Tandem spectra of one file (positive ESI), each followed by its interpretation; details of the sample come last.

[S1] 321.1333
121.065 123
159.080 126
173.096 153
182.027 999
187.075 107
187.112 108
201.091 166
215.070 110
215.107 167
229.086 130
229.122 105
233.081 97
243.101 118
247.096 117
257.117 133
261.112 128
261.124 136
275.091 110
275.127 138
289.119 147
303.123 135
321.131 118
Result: Ion C17H21O6+, likely [M+H]+ of C17H20O6; structure open. Estimated probability 0.83. Observed at 260 s.
Peak assignments: 121.065 = C8H9O+ | 159.080 = C11H11O+ | 173.096 = C12H13O+ | 187.075 = C12H11O2+ | 187.112 = C13H15O+ | 201.091 = C13H13O2+ | 215.070 = C13H11O3+ | 215.107 = C14H15O2+ | 229.086 = C14H13O3+ | 229.122 = C15H17O2+ | 233.081 = C13H13O4+ | 243.101 = C15H15O3+ | 247.096 = C14H15O4+ | 257.117 = C16H17O3+ | 261.112 = C15H17O4+ | 275.091 = C15H15O5+ | 275.127 = C16H19O4+ | 303.123 = C17H19O5+ | 321.131 = precursor

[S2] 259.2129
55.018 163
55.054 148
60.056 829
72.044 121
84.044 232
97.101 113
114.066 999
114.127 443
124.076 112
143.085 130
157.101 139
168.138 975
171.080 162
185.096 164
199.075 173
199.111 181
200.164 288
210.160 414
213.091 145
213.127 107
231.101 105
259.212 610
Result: Ion C12H27N4O2+, likely [M+H]+ of C12H26N4O2; structure open. Estimated probability 0.76. Observed at 267 s.
Peak assignments: 55.018 = C3H3O+ | 55.054 = C4H7+ | 72.044 = C3H6NO+ | 84.044 = C4H6NO+ | 97.101 = C7H13+ | 114.066 = C4H8N3O+ | 114.127 = C7H16N+ | 124.076 = C7H10NO+ | 168.138 = C10H18NO+ | 200.164 = C11H22NO2+ | 210.160 = C11H20N3O+ | 259.212 = precursor

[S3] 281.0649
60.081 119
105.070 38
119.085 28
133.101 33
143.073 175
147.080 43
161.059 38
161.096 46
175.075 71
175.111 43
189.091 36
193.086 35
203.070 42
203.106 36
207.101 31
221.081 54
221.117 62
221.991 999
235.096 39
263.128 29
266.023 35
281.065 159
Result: Ion C13H18BrN2+, likely [M]+ of C13H18BrN2; structure open. Estimated probability 0.81. Observed at 280 s.
Structure candidates for C13H18BrN2 [M]+, most likely first: 2-(5-bromo-1H-indol-3-yl)ethyl-trimethylazanium, C[N+](C)(C)CCc1c[nH]c2ccc(Br)cc12 (0.16) | C[N+](C)(C)CCc1c[nH]c2cc(Br)ccc12 (in silico) (0.05) | other (0.79)
Peak assignments: 60.081 = C3H10N+ | 143.073 = C10H9N+• | 221.991 = C10H9BrN+ | 281.065 = precursor

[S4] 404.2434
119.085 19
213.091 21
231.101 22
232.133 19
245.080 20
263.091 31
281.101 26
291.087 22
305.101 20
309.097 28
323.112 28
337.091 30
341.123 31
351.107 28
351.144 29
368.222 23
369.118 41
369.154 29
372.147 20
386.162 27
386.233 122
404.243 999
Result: Ion C23H34NO5+, likely [M+H]+ of C23H33NO5; structure open. Observed at 273 s.

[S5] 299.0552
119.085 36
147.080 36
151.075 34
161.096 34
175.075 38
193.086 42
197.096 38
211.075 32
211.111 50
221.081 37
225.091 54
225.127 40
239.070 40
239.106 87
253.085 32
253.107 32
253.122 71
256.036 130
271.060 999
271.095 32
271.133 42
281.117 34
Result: Ion C16H11O6+, likely [M+H]+ of C16H10O6; structure open. Estimated probability 0.85. Observed at 281 s.
Peak assignments: 256.036 = C14H8O5+• | 271.060 = C15H11O5+

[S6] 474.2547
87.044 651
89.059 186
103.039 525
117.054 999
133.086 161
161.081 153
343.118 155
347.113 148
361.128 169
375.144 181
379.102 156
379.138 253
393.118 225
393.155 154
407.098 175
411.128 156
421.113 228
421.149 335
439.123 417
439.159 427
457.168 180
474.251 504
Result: [M+NH4]+ of C19H36O12; best candidate, uncertain: COC(=O)COCCOCCOCCOCCOCCOCCOCCOCC(=O)O. Much of the strong signal is not assigned to this ion. Observed at 264 s.

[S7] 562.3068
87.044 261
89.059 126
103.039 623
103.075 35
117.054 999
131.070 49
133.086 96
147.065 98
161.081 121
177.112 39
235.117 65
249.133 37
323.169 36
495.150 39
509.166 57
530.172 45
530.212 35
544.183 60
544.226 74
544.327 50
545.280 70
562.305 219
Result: [M+NH4]+ of C23H44O14; best candidate, uncertain: COC(=O)COCCOCCOCCOCCOCCOCCOCCOCCOCCOCC(=O)O. Estimated probability 0.60. Observed at 282 s.
Structure candidates for C23H44O14 [M+NH4]+, most likely first: COC(=O)COCCOCCOCCOCCOCCOCCOCCOCCOCCOCC(=O)O (0.60) | other (0.40)
Peak assignments: 87.044 = C4H7O2+ | 89.059 = C4H9O2+ | 103.039 = C4H7O3+ | 117.054 = C5H9O3+ | 131.070 = C6H11O3+ | 133.086 = C6H13O3+ | 147.065 = C6H11O4+ | 161.081 = C7H13O4+ | 235.117 = C10H19O6+ | 545.280 = C23H45O14+ | 562.305 = precursor

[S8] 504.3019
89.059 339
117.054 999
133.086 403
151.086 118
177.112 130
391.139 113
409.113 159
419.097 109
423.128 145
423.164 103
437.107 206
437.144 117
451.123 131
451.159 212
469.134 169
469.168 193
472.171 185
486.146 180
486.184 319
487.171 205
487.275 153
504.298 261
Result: Best ion formula, uncertain: C21H46NO12+. A better scan would help confirm this. Observed at 266 s.

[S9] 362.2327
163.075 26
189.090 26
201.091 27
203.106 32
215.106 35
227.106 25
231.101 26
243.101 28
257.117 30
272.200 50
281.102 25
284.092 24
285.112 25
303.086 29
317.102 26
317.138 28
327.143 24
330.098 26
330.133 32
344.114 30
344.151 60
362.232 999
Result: Best ion formula, uncertain: C21H32NO4+. A better scan would help confirm this. Observed at 276 s.

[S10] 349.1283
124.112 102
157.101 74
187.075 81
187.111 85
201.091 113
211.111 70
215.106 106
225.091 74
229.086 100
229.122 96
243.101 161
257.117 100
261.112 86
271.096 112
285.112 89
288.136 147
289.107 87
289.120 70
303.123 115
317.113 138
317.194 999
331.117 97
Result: Composition C18H21O7+; not identified further. A better scan would help confirm this. Observed at 260 s.

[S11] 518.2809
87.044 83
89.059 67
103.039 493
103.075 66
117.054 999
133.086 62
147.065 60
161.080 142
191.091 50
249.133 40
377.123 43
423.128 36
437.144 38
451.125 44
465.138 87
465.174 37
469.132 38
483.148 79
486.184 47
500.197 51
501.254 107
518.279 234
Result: [M+NH4]+ of C21H40O13; a weak lead is COC(=O)COCCOCCOCCOCCOCCOCCOCCOCCOCC(=O)O or something close to it. Likely class: Carboxylic acids and derivatives. Estimated probability 0.51. Observed at 273 s.
Structure candidates for C21H40O13 [M+NH4]+, most likely first: COC(=O)COCCOCCOCCOCCOCCOCCOCCOCCOCC(=O)O (0.35) | other (0.65)
Peak assignments: 87.044 = C4H7O2+ | 89.059 = C4H9O2+ | 103.039 = C4H7O3+ | 103.075 = C5H11O2+ | 117.054 = C5H9O3+ | 133.086 = C6H13O3+ | 147.065 = C6H11O4+ | 161.080 = C7H13O4+ | 191.091 = C8H15O5+ | 249.133 = C11H21O6+ | 501.254 = C21H41O13+ | 518.279 = precursor

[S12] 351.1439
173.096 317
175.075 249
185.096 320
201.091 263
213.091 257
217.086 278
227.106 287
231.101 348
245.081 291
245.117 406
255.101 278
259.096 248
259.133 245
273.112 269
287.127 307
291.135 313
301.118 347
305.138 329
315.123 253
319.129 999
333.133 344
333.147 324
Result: Ion C18H23O7+, likely [M+H]+ of C18H22O7; structure open. Estimated probability 0.88. Observed at 259 s.
Peak assignments: 173.096 = C12H13O+ | 175.075 = C11H11O2+ | 185.096 = C13H13O+ | 201.091 = C13H13O2+ | 213.091 = C14H13O2+ | 217.086 = C13H13O3+ | 227.106 = C15H15O2+ | 231.101 = C14H15O3+ | 245.081 = C14H13O4+ | 245.117 = C15H17O3+ | 255.101 = C16H15O3+ | 259.096 = C15H15O4+ | 259.133 = C16H19O3+ | 273.112 = C16H17O4+ | 287.127 = C17H19O4+ | 305.138 = C17H21O5+ | 315.123 = C18H19O5+ | 333.133 = C18H21O6+

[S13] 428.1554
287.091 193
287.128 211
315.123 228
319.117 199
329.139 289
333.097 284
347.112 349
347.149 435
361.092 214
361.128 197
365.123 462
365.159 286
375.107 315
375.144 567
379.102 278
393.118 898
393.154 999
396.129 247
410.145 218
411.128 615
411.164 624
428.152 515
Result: Composition C19H26NO10+; not identified further. Estimated probability 0.99. Observed at 259 s.
Peak assignments: 287.091 = C16H15O5+ | 287.128 = C17H19O4+ | 315.123 = C18H19O5+ | 319.117 = C17H19O6+ | 333.097 = C17H17O7+ | 347.112 = C18H19O7+ | 361.092 = C18H17O8+ | 365.123 = C18H21O8+ | 375.107 = C19H19O8+ | 379.102 = C18H19O9+ | 393.118 = C19H21O9+ | 396.129 = C18H22NO9+ | 410.145 = C19H24NO9+ | 411.128 = C19H23O10+ | 428.152 = precursor

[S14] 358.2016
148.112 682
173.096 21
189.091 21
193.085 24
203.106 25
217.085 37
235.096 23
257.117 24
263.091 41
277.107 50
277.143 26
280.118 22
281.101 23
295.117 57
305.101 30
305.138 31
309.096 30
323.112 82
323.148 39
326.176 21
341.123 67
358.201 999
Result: Small ions: 148.112 C10H14N+. Candidate ion formulas, none certain: C21H28NO4+ (48% of fragment height). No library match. Observed at 271 s.

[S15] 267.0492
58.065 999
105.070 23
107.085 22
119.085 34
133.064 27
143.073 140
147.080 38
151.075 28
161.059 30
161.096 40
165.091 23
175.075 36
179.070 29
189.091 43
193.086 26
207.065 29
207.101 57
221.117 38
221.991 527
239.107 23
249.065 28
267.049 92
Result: [M+H]+ of C12H15BrN2; a weak lead is 5-Bromo-DMT, CN(C)CCc1c[nH]c2ccc(Br)cc12 or something close to it. Estimated probability 0.51. Observed at 275 s.
Structure candidates for C12H15BrN2 [M+H]+, most likely first: 5-Bromo-DMT, CN(C)CCc1c[nH]c2ccc(Br)cc12 (0.35) | 2-(6-bromo-1H-indol-3-yl)-N,N-dimethylethanamine, CN(C)CCc1c[nH]c2cc(Br)ccc12 (0.05) | other (0.60)
Peak assignments: 58.065 = C3H8N+ | 143.073 = C10H9N+• | 221.991 = C10H9BrN+ | 267.049 = precursor

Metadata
Mass spectrometer: Orbitrap Fusion Lumos
Method: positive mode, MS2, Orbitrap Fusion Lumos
Material: marine dissolved organic matter
Title: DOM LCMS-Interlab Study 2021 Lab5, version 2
